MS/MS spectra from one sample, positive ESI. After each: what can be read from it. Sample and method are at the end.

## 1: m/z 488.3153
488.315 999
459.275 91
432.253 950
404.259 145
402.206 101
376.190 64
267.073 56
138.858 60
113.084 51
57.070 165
Ion formula probably C32H42NO3+. (p = 0.51). tR 476 s.
Peaks: m/z 57.070 C4H9+; m/z 376.190 C24H26NO3+; m/z 402.206 C26H28NO3+ loss of C6H14; m/z 432.253 C28H34NO3+ loss of C4H8; m/z 488.315 C32H42NO3+ precursor

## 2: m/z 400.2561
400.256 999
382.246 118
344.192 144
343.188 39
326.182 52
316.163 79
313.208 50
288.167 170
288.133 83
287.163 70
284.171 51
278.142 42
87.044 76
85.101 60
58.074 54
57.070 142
Mass differences fit H2O to 382.246. By mass alone: 87.044 C4H7O2+, 85.101 C6H13+. Formula: undetermined. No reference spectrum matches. tR 456 s.

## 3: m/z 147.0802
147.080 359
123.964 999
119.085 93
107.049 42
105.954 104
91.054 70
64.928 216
Ion formula probably C10H11O+. Some main peaks are unassigned, so the spectrum may be mixed. tR 608 s.

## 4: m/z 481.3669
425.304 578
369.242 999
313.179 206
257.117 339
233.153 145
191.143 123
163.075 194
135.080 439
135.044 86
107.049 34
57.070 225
Ion formula probably C32H49O3+. (p = 0.69). tR 532 s.
Peaks: m/z 57.070 C4H9+; m/z 135.044 C8H7O2+; m/z 135.080 C9H11O+; m/z 163.075 C10H11O2+; m/z 191.143 C13H19O+; m/z 233.153 C15H21O2+; m/z 257.117 C16H17O3+; m/z 313.179 C20H25O3+; m/z 369.242 C24H33O3+; m/z 425.304 C28H41O3+ loss of C4H8

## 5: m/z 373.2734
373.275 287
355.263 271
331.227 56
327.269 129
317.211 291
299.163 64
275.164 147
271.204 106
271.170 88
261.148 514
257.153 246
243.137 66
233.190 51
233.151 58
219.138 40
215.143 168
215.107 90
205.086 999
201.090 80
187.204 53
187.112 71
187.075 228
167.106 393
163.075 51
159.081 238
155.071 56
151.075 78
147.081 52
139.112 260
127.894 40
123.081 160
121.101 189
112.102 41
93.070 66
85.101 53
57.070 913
C24H37O3+; most likely C24H36O3 as [M+H]+. No structure assigned. Likely class: Benzene and substituted derivatives. (p = 0.86). tR 446 s.
Peaks: m/z 57.070 C4H9+; m/z 85.101 C6H13+; m/z 93.070 C7H9+; m/z 121.101 C9H13+; m/z 123.081 C8H11O+; m/z 139.112 C9H15O+; m/z 147.081 C10H11O+; m/z 151.075 C9H11O2+; m/z 155.071 C8H11O3+; m/z 159.081 C11H11O+; m/z 163.075 C10H11O2+; m/z 167.106 C10H15O2+; m/z 187.075 C12H11O2+; m/z 187.112 C13H15O+; m/z 201.090 C13H13O2+; m/z 205.086 C12H13O3+; m/z 215.107 C14H15O2+; m/z 215.143 C15H19O+; m/z 233.190 C16H25O+; m/z 257.153 C17H21O2+; m/z 261.148 C16H21O3+; m/z 271.170 C18H23O2+; m/z 275.164 C17H23O3+ loss of C7H14; m/z 317.211 C20H29O3+ loss of C4H8; m/z 327.269 C23H35O+ loss of CH2O2; m/z 331.227 C21H31O3+ loss of C3H6; m/z 355.263 C24H35O2+ loss of H2O; m/z 373.275 C24H37O3+ precursor

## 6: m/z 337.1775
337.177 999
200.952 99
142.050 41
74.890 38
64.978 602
Ion formula C20H26NaO3+; adduct and structure open. This ion alone may not settle the call. tR 486 s.

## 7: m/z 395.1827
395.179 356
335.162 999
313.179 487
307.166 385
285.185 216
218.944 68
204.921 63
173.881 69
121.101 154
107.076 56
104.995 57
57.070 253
Ion formula probably C22H28NaO5+. (p = 0.88). tR 451 s.
Chance of each structure for C22H28O5 [M+Na]+: CC(=O)OC1OC2OC(=O)C(C)c3c(C4(C)CCCC(C)(C)C4)ccc1c32 18%; other 82%
Peaks: m/z 57.070 C4H9+; m/z 104.995 C4H2NaO2+; m/z 121.101 C9H13+; m/z 285.185 C19H25O2+; m/z 307.166 C19H24NaO2+ loss of C3H4O3; m/z 313.179 C20H25O3+ loss of C2H3NaO2; m/z 335.162 C20H24NaO3+ loss of C2H4O2; m/z 395.179 C22H28NaO5+ precursor

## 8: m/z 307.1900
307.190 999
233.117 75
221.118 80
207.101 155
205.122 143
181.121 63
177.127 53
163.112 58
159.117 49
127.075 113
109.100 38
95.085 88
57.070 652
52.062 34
C18H27O4+; most likely C18H26O4 as [M+H]+. No structure assigned. (p = 0.84). tR 455 s.
Peaks: m/z 57.070 C4H9+; m/z 95.085 C7H11+; m/z 109.100 C8H13+; m/z 127.075 C7H11O2+; m/z 159.117 C12H15+; m/z 163.112 C11H15O+; m/z 177.127 C12H17O+; m/z 181.121 C11H17O2+; m/z 205.122 C13H17O2+; m/z 207.101 C12H15O3+; m/z 233.117 C14H17O3+ loss of C4H10O; m/z 307.190 C18H27O4+ precursor

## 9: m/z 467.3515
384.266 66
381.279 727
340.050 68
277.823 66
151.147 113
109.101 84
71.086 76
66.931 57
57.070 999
Ion formula probably C31H47O3+. (p = 0.81). tR 570 s.
Peaks: m/z 57.070 C4H9+; m/z 71.086 C5H11+; m/z 109.101 C8H13+; m/z 151.147 C11H19+; m/z 381.279 C26H37O2+ loss of C5H10O

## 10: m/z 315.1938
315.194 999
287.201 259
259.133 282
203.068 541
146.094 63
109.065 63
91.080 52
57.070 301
Ion formula probably C20H27O3+. (p = 0.68). tR 460 s.
Peaks: m/z 57.070 C4H9+; m/z 109.065 C7H9O+; m/z 259.133 C16H19O3+ loss of C4H8; m/z 287.201 C19H27O2+ loss of CO; m/z 315.194 C20H27O3+ precursor

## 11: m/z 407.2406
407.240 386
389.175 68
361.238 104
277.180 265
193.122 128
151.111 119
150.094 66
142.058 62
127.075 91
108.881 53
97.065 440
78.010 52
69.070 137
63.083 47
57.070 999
By mass alone: 151.111 C10H15O+, 127.075 C7H11O2+, 97.065 C6H9O+, 69.070 C5H9+. Formula: undetermined. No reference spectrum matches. tR 468 s.

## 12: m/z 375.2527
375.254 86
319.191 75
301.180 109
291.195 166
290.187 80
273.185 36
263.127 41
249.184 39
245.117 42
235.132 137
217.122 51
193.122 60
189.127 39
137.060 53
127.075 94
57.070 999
C23H35O4+; most likely C23H34O4 as [M+H]+. No structure assigned. (p = 0.87). tR 505 s.
Peaks: m/z 57.070 C4H9+; m/z 127.075 C7H11O2+; m/z 137.060 C8H9O2+; m/z 193.122 C12H17O2+; m/z 217.122 C14H17O2+; m/z 235.132 C14H19O3+; m/z 245.117 C15H17O3+; m/z 263.127 C15H19O4+; m/z 291.195 C18H27O3+ loss of C5H8O; m/z 301.180 C19H25O3+ loss of C4H10O; m/z 319.191 C19H27O4+ loss of C4H8; m/z 375.254 C23H35O4+ precursor

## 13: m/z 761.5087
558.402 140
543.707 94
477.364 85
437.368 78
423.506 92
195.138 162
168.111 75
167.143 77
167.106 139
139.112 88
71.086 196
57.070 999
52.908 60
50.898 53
By mass alone: 167.143 C11H19O+, 71.086 C5H11+. Formula: undetermined. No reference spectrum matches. tR 612 s.

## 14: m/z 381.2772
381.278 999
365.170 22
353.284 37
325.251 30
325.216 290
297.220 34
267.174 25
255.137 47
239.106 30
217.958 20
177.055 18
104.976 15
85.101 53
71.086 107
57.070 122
By mass alone: 85.101 C6H13+, 71.086 C5H11+, 57.070 C4H9+. Formula: undetermined. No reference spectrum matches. tR 527 s.

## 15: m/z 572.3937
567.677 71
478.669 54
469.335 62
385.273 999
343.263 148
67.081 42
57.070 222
Ion formula probably C32H55NNaO6+. This ion alone may not settle the call. (p = 0.52). tR 496 s.
Peaks: m/z 57.070 C4H9+; m/z 343.263 C23H35O2+; m/z 385.273 C25H37O3+

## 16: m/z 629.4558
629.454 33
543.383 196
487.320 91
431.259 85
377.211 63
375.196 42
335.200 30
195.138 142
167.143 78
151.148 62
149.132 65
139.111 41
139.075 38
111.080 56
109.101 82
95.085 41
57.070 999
By mass alone: 167.143 C11H19O+, 151.148 C11H19+, 149.132 C11H17+, 111.080 C7H11O+, 109.101 C8H13+. Formula: undetermined. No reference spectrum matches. tR 570 s.

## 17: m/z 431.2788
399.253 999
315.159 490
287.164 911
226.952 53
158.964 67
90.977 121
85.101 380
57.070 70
Ion formula probably C26H39O5+. This ion alone may not settle the call. (p = 0.61). tR 455 s.
Peaks: m/z 57.070 C4H9+; m/z 85.101 C6H13+; m/z 287.164 C18H23O3+; m/z 315.159 C19H23O4+; m/z 399.253 C25H35O4+ loss of CH4O

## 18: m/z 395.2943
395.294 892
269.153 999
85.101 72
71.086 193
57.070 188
Ion formula C27H39O2+; adduct and structure open. This scan alone may not settle the call. (p = 0.97). tR 500 s.
Peaks: m/z 57.070 C4H9+; m/z 71.086 C5H11+; m/z 85.101 C6H13+; m/z 269.153 C18H21O2+; m/z 395.294 C27H39O2+ precursor

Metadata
Source given for the study: environmental samples
MS platform: Q Exactive
Preparation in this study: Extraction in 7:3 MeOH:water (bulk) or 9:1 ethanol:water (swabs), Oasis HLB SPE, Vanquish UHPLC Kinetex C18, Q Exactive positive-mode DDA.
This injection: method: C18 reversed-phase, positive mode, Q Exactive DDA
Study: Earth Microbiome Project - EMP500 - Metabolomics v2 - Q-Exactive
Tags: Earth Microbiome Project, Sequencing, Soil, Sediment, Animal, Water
